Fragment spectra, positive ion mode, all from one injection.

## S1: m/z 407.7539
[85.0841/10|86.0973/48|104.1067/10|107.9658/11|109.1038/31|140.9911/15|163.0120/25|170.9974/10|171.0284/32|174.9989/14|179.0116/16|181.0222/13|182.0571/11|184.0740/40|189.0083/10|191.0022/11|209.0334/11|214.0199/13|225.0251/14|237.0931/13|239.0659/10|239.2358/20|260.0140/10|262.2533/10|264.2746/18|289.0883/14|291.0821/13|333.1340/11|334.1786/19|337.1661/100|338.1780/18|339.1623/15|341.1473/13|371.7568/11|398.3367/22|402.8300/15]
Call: No annotation. Retention time: 9.2 min.

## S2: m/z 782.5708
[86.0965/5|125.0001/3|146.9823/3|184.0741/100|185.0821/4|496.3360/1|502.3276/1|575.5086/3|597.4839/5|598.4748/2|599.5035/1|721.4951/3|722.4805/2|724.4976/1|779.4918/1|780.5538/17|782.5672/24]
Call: Tentative composition C44H81NO8P+. Estimated probability 0.70. Retention time: 9.2 min.
Annotated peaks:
m/z 86.0965 C5H12N+
m/z 184.0741 C5H15NO4P+
m/z 185.0821 C9H13O4+
m/z 597.4839 C32H70O7P+
m/z 782.5672 precursor

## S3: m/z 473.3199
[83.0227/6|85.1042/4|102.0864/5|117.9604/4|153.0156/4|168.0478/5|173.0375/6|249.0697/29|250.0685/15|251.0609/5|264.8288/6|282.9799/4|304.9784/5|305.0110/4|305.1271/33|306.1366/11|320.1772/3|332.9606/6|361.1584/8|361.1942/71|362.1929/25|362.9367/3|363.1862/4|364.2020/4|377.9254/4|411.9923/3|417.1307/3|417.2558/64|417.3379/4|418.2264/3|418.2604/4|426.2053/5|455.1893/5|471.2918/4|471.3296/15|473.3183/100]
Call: Ion C29H46O3P+, likely [M+H]+ of C29H45O3P; structure open. Estimated probability 0.89. Retention time: 9.3 min.
Annotated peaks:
m/z 306.1366 C17H23O3P+•
m/z 361.1942 C21H30O3P+
m/z 417.2558 C25H38O3P+ (C4H8 lost)
m/z 473.3183 precursor
Ranked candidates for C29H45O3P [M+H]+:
CC(C)(C)c1ccc(OP(C)(=O)Oc2ccc(C(C)(C)C)cc2C(C)(C)C)c(C(C)(C)C)c1 25%
bis(2,4-ditert-butylphenyl) methyl phosphite, COP(Oc1ccc(C(C)(C)C)cc1C(C)(C)C)Oc1ccc(C(C)(C)C)cc1C(C)(C)C 14%
Cc1cc(C(C)(C)C)c(OP(O)Oc2ccc(C(C)(C)C)cc2C(C)(C)C)c(C(C)(C)C)c1 11%
other 50%

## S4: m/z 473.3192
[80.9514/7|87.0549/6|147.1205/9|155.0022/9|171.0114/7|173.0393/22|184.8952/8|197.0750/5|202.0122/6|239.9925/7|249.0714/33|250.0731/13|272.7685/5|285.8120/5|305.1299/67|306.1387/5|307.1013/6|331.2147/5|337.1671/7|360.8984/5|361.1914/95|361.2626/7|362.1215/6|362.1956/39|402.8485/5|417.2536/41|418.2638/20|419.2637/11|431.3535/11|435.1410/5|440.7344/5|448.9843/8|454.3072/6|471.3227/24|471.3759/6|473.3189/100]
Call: Ion C29H46O3P+, likely [M+H]+ of C29H45O3P; structure open. Class: Benzene and substituted derivatives. Estimated probability 0.88. Retention time: 9.3 min.
Annotated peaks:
m/z 305.1299 C17H22O3P+
m/z 361.1914 C21H30O3P+
m/z 417.2536 C25H38O3P+ (C4H8 lost)
m/z 418.2638 C25H39O3P+•
m/z 473.3189 precursor
Ranked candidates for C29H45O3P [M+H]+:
CC(C)(C)c1ccc(OP(C)(=O)Oc2ccc(C(C)(C)C)cc2C(C)(C)C)c(C(C)(C)C)c1 25%
bis(2,4-ditert-butylphenyl) methyl phosphite, COP(Oc1ccc(C(C)(C)C)cc1C(C)(C)C)Oc1ccc(C(C)(C)C)cc1C(C)(C)C 14%
Cc1cc(C(C)(C)C)c(OP(O)Oc2ccc(C(C)(C)C)cc2C(C)(C)C)c(C(C)(C)C)c1 11%
other 50%

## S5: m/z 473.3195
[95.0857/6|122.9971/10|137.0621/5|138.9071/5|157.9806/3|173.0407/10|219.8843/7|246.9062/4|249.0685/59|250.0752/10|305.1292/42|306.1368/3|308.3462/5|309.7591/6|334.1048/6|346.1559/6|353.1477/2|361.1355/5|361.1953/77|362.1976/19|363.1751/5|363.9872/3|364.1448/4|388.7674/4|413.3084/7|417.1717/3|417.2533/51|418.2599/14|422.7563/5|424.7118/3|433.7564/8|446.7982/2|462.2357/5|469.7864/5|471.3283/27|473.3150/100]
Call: Ion C29H46O3P+, likely [M+H]+ of C29H45O3P; structure open. Class: Benzene and substituted derivatives. Estimated probability 0.89. Retention time: 9.3 min.
Annotated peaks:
m/z 95.0857 C7H11+
m/z 250.0752 C13H15O3P+•
m/z 305.1292 C17H22O3P+
m/z 361.1953 C21H30O3P+
m/z 417.2533 C25H38O3P+ (C4H8 lost)
m/z 473.3150 precursor
Ranked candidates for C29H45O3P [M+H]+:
CC(C)(C)c1ccc(OP(C)(=O)Oc2ccc(C(C)(C)C)cc2C(C)(C)C)c(C(C)(C)C)c1 25%
bis(2,4-ditert-butylphenyl) methyl phosphite, COP(Oc1ccc(C(C)(C)C)cc1C(C)(C)C)Oc1ccc(C(C)(C)C)cc1C(C)(C)C 14%
Cc1cc(C(C)(C)C)c(OP(O)Oc2ccc(C(C)(C)C)cc2C(C)(C)C)c(C(C)(C)C)c1 11%
other 50%

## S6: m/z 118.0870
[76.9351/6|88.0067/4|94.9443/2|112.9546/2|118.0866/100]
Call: Tentative composition C5H12NO2+. Retention time: 9.4 min.

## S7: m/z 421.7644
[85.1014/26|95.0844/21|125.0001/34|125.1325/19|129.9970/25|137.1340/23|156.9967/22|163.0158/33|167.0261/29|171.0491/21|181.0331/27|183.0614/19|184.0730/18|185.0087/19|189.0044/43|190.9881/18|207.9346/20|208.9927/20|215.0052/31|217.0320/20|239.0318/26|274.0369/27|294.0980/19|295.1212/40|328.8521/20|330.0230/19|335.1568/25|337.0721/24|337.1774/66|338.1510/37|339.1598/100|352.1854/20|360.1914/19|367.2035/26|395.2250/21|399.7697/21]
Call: Unassigned. Retention time: 9.5 min.

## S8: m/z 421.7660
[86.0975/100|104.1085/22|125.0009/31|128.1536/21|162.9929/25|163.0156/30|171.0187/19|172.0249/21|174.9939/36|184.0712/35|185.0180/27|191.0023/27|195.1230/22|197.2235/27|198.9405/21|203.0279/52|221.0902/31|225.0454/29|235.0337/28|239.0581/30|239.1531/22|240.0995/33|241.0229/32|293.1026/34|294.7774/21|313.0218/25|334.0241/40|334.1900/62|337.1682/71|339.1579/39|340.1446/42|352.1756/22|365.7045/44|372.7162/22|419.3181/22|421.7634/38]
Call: Neutral losses: C4H8 to 365.7045. Retention time: 9.5 min.

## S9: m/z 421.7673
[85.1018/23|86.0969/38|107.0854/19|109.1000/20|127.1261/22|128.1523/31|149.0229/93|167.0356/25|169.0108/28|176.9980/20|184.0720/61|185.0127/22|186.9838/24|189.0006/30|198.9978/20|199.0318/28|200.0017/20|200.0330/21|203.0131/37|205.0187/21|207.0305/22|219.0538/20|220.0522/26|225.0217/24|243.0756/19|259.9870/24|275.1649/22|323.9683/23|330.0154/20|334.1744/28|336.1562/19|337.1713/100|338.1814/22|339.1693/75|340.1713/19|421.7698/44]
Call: No confident match or formula. Retention time: 10.0 min.

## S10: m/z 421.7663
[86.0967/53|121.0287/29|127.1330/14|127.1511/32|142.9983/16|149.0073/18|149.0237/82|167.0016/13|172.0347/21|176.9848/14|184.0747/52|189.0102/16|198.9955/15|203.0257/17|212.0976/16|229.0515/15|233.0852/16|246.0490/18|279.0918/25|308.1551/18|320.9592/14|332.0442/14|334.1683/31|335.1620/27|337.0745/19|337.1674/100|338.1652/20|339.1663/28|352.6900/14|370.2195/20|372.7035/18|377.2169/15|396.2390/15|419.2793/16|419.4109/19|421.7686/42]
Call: Not annotated. Retention time: 10.0 min.

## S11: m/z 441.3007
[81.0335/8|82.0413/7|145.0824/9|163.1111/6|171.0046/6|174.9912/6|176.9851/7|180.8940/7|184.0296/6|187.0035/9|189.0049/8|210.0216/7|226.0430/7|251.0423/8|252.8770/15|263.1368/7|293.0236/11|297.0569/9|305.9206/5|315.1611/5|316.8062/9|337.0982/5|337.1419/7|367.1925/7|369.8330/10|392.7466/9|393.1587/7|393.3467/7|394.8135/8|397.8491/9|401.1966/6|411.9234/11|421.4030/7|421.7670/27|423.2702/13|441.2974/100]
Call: The ion is C26H42NaO4+. This ion alone may not settle the call. Retention time: 10.0 min.

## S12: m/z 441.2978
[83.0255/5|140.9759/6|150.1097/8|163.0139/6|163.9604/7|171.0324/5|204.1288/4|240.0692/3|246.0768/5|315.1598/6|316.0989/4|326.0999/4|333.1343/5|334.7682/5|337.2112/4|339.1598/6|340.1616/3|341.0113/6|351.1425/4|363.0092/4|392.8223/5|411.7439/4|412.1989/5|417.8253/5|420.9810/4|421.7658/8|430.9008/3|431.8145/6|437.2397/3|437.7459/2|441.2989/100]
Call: The ion is C26H42NaO4+. This ion alone may not settle the call. Retention time: 10.1 min.

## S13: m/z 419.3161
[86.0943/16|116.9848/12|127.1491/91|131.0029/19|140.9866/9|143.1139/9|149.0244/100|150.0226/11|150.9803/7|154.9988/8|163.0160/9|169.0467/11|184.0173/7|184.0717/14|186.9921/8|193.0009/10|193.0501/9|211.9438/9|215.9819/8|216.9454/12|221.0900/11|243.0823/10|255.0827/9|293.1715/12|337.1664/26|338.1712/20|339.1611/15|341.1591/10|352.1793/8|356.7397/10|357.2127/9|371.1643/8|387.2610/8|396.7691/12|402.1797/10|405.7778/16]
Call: Ion C26H43O4+, likely [M+H]+ of C26H42O4; structure open. Much of the strong signal is not assigned to this ion. Retention time: 10.1 min.

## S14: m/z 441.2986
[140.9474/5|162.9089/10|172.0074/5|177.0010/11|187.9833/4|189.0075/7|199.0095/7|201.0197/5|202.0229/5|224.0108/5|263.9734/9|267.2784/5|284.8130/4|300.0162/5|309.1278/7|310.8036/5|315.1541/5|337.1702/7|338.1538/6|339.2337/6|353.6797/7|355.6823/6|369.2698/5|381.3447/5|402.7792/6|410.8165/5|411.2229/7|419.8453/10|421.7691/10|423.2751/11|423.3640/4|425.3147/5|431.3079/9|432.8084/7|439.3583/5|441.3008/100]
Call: The ion is C26H42NaO4+. This ion alone may not settle the call. Retention time: 10.1 min.

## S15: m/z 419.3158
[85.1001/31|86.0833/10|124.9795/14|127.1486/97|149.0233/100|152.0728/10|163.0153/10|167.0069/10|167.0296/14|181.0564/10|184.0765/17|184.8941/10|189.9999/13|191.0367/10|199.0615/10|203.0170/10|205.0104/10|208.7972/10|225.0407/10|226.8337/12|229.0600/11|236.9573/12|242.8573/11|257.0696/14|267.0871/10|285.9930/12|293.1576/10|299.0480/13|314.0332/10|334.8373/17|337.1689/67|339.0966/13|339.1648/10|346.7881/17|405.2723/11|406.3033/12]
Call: Ion C26H43O4+, likely [M+H]+ of C26H42O4; structure open. Much of the strong signal is not assigned to this ion. Retention time: 10.1 min.

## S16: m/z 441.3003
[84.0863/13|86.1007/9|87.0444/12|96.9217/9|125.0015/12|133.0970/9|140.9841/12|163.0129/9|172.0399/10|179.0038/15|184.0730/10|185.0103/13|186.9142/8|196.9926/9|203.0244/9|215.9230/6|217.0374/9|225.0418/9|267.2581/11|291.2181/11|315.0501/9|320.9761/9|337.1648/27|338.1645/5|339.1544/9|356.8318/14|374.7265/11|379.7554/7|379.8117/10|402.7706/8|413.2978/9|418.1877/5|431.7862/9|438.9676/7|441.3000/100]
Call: Not annotated. Retention time: 10.1 min.

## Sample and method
Source: Mus musculus
Acquired on: maXis
Material: serum
Treatment: saline, Streptococcus
Project: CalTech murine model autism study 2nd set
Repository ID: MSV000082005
